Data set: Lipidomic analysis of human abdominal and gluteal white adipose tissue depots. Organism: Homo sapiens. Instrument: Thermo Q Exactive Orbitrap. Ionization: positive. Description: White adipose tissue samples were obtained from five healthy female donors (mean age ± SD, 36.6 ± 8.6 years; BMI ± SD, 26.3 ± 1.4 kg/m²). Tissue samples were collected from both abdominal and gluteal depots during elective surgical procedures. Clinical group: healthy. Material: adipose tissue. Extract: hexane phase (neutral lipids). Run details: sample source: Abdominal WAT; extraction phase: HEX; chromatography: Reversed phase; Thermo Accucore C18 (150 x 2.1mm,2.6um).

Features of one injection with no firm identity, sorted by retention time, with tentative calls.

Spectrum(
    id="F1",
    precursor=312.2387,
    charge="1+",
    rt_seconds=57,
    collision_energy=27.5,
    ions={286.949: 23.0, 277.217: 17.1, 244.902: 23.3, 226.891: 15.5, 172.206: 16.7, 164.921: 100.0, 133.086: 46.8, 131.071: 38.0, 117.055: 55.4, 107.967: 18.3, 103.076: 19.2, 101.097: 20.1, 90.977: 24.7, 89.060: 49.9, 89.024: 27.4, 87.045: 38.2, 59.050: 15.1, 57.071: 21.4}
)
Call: Tentative composition C14H34NO6+. Class: Organooxygen compounds. The spectrum may be mixed.
Chance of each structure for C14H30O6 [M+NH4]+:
- 0.41 2-[2-[2-[2-(2-butoxyethoxy)ethoxy]ethoxy]ethoxy]ethanol, CCCCOCCOCCOCCOCCOCCO
- 0.59 something else
Peak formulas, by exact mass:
- 57.071 C4H9+
- 59.050 C3H7O+
- 87.045 C4H7O2+
- 89.024 C3H5O3+
- 89.060 C4H9O2+
- 101.097 C6H13O+
- 103.076 C5H11O2+
- 117.055 C5H9O3+
- 131.071 C6H11O3+
- 133.086 C6H13O3+
- 172.206 C11H26N+

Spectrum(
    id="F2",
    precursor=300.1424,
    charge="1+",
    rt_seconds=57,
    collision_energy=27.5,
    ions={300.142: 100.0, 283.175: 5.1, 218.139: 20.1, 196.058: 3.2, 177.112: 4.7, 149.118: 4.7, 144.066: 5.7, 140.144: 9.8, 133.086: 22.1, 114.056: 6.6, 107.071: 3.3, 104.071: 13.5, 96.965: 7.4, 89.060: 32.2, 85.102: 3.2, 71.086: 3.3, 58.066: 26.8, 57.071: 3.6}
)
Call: Low-mass fragments fit 144.066 C6H10NO3+, 140.144 C9H18N+, 133.086 C6H13O3+, 114.056 C5H8NO2+, 107.071 C4H11O3+, 104.071 C4H10NO2+, 89.060 C4H9O2+, 85.102 C6H13+, 71.086 C5H11+, 57.071 C4H9+. Often a marker: 133.086 (polyethylene glycol unit), 89.060 (polyethylene glycol unit); isomers are possible. No formula scored well. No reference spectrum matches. The spectrum may be mixed.

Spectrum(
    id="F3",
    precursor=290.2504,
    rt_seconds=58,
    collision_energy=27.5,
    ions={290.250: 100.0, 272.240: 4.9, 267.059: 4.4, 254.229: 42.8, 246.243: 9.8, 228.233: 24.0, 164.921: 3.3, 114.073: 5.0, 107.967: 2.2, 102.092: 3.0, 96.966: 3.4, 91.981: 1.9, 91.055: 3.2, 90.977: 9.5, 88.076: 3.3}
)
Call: Tentative composition C16H34NO3+. The selected precursor is its M+2 isotope peak.
